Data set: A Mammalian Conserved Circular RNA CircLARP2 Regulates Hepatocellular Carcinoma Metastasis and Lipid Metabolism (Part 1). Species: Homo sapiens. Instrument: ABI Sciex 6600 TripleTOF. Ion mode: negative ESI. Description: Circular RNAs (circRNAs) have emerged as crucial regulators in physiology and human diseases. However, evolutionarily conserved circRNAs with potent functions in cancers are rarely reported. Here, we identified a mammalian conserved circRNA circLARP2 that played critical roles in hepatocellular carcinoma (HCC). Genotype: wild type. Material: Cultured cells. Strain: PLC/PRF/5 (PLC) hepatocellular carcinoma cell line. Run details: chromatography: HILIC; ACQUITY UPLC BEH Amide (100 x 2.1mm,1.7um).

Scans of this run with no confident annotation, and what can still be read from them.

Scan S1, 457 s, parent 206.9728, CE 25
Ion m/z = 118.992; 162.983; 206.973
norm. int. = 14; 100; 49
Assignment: Likely inorganic or metal-containing ion. This scan alone may not settle the call.

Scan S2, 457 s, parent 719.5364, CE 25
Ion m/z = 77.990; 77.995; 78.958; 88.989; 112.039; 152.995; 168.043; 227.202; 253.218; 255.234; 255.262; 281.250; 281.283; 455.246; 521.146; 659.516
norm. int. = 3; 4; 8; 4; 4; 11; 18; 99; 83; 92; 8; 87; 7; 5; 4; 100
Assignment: Ion formula probably C38H76N2O8P-. The spectrum may be mixed.
Annotated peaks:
168.043 = C4H11NO4P-
227.202 = C14H27O2-
253.218 = C16H29O2-
255.234 = C16H31O2-
281.250 = C18H33O2-
659.516 = C36H72N2O6P-

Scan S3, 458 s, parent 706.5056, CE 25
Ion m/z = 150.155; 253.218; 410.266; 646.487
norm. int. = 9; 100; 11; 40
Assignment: Composition C37H73NO9P-; not identified further. This scan alone may not settle the call.
Annotated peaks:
253.218 = C16H29O2-

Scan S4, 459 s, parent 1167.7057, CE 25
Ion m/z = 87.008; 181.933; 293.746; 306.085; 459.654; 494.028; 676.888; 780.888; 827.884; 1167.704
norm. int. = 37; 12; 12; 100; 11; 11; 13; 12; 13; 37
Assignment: [M-H]- of C57H104N2O22; a weak lead is CCCCCCCCCCCCCC=CC(O)C(COC1OC(CO)C(OC2OC(CO)C(O)C(OC3(C(=O)O)CC(O)C(NC(=O)CO)C(C(O)C(O)CO)O3)C2O)C(O)C1O)NC(=O)CCCCCCCCCCCCCCC or something close to it. This scan alone may not settle the call.
Annotated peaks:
306.085 = C11H16NO9-
494.028 = C12H16NO20-
1167.704 = C57H103N2O22- precursor
Chance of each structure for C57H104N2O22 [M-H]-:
CCCCCCCCCCCCCC=CC(O)C(COC1OC(CO)C(OC2OC(CO)C(O)C(OC3(C(=O)O)CC(O)C(NC(=O)CO)C(C(O)C(O)CO)O3)C2O)C(O)C1O)NC(=O)CCCCCCCCCCCCCCC 0.35
none of these 0.65

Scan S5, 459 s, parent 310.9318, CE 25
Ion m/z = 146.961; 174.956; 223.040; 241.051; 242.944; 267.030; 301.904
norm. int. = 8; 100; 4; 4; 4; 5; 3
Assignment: Likely inorganic or metal-containing ion.

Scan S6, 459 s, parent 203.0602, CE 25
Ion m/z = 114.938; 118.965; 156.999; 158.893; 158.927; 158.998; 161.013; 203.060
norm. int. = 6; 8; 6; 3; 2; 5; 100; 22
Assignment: Mass differences fit C3H6 to 161.013. Formula candidates: C8H12ClN2O2- (score 0.16, explains 47%). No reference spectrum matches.

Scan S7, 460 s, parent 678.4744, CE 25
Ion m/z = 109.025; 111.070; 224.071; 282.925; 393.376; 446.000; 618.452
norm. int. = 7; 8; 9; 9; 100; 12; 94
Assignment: Tentatively the lipid LPC 26:1 (C34H68NO7P, [M+HCOO]-).
Annotated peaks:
224.071 = C7H15NO5P-
393.376 = C26H49O2-
618.452 = C33H65NO7P-

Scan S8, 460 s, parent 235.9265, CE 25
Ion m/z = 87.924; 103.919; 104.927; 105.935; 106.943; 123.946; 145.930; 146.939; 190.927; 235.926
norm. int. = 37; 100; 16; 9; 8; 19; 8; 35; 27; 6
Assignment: Likely inorganic or metal-containing ion.
